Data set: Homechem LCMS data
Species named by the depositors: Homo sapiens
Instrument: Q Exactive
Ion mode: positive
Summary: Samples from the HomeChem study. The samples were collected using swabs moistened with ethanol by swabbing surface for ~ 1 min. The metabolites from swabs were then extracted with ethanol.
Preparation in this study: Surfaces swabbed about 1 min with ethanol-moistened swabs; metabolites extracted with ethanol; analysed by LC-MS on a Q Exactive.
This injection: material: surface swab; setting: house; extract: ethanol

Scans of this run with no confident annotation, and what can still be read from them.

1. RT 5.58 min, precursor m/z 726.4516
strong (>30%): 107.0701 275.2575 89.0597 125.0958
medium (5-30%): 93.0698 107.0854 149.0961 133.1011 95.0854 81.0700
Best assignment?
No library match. Candidate ion formulas, none certain: C49H60NO4+ 0.34. Fragments with one fitting formula: 149.0961 C10H13O+, 133.1011 C10H13+, 125.0958 C8H13O+, 107.0854 C8H11+, 107.0701 C4H11O3+, 95.0854 C7H11+, 93.0698 C7H9+, 89.0597 C4H9O2+, 81.0700 C6H9+. Often a marker: 89.0597 (polyethylene glycol unit); isomers are possible.

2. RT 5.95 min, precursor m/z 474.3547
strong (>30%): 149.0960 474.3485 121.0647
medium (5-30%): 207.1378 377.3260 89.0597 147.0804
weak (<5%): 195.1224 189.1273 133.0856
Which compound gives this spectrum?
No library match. No confident formula. Fragments with one fitting formula: 149.0960 C10H13O+, 121.0647 C8H9O+, 89.0597 C4H9O2+.

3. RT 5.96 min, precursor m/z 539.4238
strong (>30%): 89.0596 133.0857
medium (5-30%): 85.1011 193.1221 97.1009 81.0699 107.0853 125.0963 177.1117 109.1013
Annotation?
Ion formula probably C27H59N2O8+. This ion alone may not settle the call.
Peaks:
  81.0699 C6H9+
  85.1011 C6H13+
  97.1009 C7H13+
  107.0853 C8H11+
  109.1013 C8H13+
  125.0963 C8H13O+
  193.1221 C12H17O2+

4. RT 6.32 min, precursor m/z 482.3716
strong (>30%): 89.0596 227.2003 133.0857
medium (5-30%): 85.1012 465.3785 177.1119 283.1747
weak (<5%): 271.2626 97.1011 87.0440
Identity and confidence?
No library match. No confident formula. Fragments with one fitting formula: 133.0857 C6H13O3+, 89.0596 C4H9O2+, 85.1012 C6H13+. Often a marker: 133.0857 (polyethylene glycol unit), 89.0596 (polyethylene glycol unit); isomers are possible.

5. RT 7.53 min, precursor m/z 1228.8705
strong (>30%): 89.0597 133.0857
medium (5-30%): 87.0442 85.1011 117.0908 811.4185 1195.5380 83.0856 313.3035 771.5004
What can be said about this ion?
C60H126NO23+; most likely C60H122O23 as [M+NH4]+. No structure assigned.
Ranked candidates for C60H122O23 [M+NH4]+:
  CCCCCCCCCCCCCCCCOCCOCCOCCOCCOCCOCCOCCOCCOCCOCCOCCOCCOCCOCCOCCOCCOCCOCCOCCOCCOCCOCCO: 34%
  CCCCCCCCCCCCCCC(C)OCCOCCOCCOCCOCCOCCOCCOCCOCCOCCOCCOCCOCCOCCOCCOCCOCCOCCOCCOCCOCCOCCO (in silico): 3%
  none of these: 63%
Peaks:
  83.0856 C6H11+
  85.1011 C6H13+
  87.0442 C4H7O2+
  89.0597 C4H9O2+
  117.0908 C6H13O2+
  133.0857 C6H13O3+
